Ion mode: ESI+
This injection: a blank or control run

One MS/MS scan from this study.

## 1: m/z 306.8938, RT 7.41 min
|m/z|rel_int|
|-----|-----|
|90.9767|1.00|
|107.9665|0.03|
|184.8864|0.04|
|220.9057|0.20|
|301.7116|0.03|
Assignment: Reads as inorganic or metal-containing ion.
